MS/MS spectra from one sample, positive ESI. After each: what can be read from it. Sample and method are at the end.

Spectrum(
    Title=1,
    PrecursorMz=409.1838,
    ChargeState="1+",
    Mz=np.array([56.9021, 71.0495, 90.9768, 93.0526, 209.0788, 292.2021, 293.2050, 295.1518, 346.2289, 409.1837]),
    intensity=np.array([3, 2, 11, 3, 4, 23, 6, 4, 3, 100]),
    ion=["", "C4H7O+", "", "", "C9H14NaO4+", "", "", "C14H24NaO5+", "", "precursor"]
)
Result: Likely formula C19H30O8 ([M+Na]+, ion C19H30NaO8+). This ion alone may not settle the call. Elutes at 3.9 min.

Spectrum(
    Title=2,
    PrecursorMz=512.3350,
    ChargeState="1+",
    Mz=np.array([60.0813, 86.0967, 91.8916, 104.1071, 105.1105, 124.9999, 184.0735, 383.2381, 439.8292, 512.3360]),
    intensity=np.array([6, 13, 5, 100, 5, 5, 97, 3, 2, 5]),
    ion=["C3H10N+", "C5H12N+", "", "C5H14NO+", "", "C2H6O4P+", "C5H15NO4P+", "", "", "precursor"]
)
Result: A weak lead: LPC 16:0;O, C24H50NO8P, [M+H]+. Elutes at 3.9 min.

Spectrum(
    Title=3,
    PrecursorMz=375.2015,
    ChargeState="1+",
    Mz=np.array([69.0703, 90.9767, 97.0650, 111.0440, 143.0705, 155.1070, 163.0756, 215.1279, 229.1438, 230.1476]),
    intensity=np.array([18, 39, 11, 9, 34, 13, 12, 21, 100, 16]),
    ion=["C5H9+", "", "C6H9O+", "C6H7O2+", "C7H11O3+", "C9H15O2+", "C10H11O2+", "C11H19O4+", "C12H21O4+", ""]
)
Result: Likely formula C18H30O8 ([M+H]+, ion C18H31O8+). Elutes at 3.8 min.

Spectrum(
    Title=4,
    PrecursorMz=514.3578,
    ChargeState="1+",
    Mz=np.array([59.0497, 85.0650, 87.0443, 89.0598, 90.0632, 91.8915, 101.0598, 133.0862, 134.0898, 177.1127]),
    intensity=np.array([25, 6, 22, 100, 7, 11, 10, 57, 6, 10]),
    ion=["C3H7O+", "C5H9O+", "C4H7O2+", "C4H9O2+", "", "", "C5H9O2+", "C6H13O3+", "", "C8H17O4+"]
)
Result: Likely formula C24H48O10 ([M+NH4]+, ion C24H52NO10+). Elutes at 3.8 min.

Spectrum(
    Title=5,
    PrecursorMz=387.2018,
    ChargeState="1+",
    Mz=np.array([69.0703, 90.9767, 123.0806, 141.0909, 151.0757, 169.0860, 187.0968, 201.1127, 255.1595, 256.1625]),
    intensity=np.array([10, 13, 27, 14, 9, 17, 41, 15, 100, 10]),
    ion=["C5H9+", "", "C8H11O+", "C8H13O2+", "C9H11O2+", "C9H13O3+", "C9H15O4+", "C10H17O4+", "C14H23O4+", ""]
)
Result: Likely formula C19H30O8 ([M+H]+, ion C19H31O8+). Elutes at 3.9 min.

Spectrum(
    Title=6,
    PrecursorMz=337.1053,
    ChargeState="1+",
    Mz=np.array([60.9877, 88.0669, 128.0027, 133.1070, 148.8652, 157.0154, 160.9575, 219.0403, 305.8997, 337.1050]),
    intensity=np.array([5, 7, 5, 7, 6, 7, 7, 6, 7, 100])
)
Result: Ion formula probably C18H18NaO5+. A better scan would help confirm this. Elutes at 3.9 min.

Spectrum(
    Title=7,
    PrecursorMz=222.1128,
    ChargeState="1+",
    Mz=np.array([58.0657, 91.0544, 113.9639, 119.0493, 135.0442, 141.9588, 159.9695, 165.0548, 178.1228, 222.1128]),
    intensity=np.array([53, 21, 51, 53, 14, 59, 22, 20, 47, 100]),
    ion=["C3H8N+", "C7H7+", "", "C8H7O+", "C8H7O2+", "", "", "C9H9O3+", "C11H16NO+", "precursor"]
)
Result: The ion is C12H16NO3+. Elutes at 3.9 min.

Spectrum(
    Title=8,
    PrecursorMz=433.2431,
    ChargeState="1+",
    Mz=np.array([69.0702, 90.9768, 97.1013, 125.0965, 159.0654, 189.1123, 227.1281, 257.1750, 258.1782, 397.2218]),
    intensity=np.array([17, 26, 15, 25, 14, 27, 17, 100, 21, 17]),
    ion=["C5H9+", "", "C7H13+", "C8H13O+", "C7H11O4+", "C9H17O4+", "C12H19O4+", "C14H25O4+", "", "C21H33O7+"]
)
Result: Likely formula C21H36O9 ([M+H]+, ion C21H37O9+). Elutes at 3.9 min.

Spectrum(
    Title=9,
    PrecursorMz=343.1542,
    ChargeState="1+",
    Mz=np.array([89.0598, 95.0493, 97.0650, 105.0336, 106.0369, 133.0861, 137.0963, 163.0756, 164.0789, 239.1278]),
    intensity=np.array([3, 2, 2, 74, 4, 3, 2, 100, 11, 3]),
    ion=["", "", "", "C7H5O+", "", "", "", "C10H11O2+", "", ""]
)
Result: Tentatively Di(propylene glycol) dibenzoate, CC(COCC(C)OC(=O)c1ccccc1)OC(=O)c1ccccc1 (C20H22O5, [M+H]+). Class: Benzene and substituted derivatives. Elutes at 3.8 min.
Candidates for C20H22O5 [M+H]+, with the chance of each: Di(propylene glycol) dibenzoate, CC(COCC(C)OC(=O)c1ccccc1)OC(=O)c1ccccc1, p=60% | 2-(2-benzoyloxypropoxy)propyl benzoate, CC(COC(=O)c1ccccc1)OCC(C)OC(=O)c1ccccc1, p=11% | 3-(3-benzoyloxypropoxy)propyl benzoate, O=C(OCCCOCCCOC(=O)c1ccccc1)c1ccccc1, p=10% | 2-(1-benzoyloxypropan-2-yloxy)propyl benzoate, CC(COC(=O)c1ccccc1)OC(C)COC(=O)c1ccccc1, p=9% | not listed, p=10%

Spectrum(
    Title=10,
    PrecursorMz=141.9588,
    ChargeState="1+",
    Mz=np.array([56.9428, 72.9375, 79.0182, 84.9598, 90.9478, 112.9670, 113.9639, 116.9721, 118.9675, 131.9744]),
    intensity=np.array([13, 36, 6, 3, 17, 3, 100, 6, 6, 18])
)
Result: Reads as inorganic or metal-containing ion. Elutes at 3.9 min.

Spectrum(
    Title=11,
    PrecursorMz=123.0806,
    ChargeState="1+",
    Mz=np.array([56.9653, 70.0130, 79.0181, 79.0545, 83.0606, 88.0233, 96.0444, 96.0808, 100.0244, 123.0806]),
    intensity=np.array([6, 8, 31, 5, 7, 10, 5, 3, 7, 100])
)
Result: The ion is C8H11O+. May be an in-source fragment. Elutes at 3.9 min.

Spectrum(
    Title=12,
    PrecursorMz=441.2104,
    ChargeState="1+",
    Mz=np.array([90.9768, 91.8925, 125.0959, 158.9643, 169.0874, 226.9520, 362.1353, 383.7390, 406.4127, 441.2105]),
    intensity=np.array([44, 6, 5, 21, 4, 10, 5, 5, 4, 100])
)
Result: The ion is C20H34NaO9+. This ion alone may not settle the call. Elutes at 3.8 min.

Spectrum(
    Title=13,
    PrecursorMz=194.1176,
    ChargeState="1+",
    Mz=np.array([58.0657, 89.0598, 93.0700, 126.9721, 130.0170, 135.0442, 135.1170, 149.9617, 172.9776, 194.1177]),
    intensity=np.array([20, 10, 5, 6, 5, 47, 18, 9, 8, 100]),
    ion=["C3H8N+", "", "C7H9+", "", "", "C8H7O2+", "C10H15+", "", "", "precursor"]
)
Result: Ion formula probably C11H16NO2+. Elutes at 4.0 min.
Candidates for C11H16NO2 [M]+, with the chance of each: (3-carboxyphenyl)methyl-trimethylazanium, C[N+](C)(C)Cc1cccc(C(=O)O)c1, p=36% | (4-carboxyphenyl)methyl-trimethylazanium, C[N+](C)(C)Cc1ccc(C(=O)O)cc1, p=5% | not listed, p=59%

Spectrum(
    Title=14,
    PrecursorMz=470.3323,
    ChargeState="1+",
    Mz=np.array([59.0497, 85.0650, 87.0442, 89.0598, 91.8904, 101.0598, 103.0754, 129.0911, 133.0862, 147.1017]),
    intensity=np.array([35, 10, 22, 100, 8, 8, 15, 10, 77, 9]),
    ion=["C3H7O+", "C5H9O+", "C4H7O2+", "C4H9O2+", "", "C5H9O2+", "C5H11O2+", "C7H13O2+", "C6H13O3+", "C7H15O3+"]
)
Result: Likely formula C22H44O9 ([M+NH4]+, ion C22H48NO9+). Elutes at 3.8 min.
Candidates for C22H44O9 [M+NH4]+, with the chance of each: C=CCOCCOCCOCCOCCOCCOCCOCCOCCOC(C)C, p=16% | not listed, p=84%

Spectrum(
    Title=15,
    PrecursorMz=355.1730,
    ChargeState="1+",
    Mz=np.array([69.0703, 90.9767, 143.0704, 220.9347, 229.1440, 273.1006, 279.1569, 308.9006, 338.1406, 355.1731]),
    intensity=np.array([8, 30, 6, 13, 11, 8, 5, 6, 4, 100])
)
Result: Ion formula probably C16H28NaO7+. This ion alone may not settle the call. Elutes at 3.8 min.

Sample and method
Organism or sample type: Mus musculus
Acquired on: Q Exactive
Method: C18 positive mode DDA Q Exactive
Material: serum
Data set: Maternal Infant Mouse Antibiotics
Keywords: antibiotics, milk
Repository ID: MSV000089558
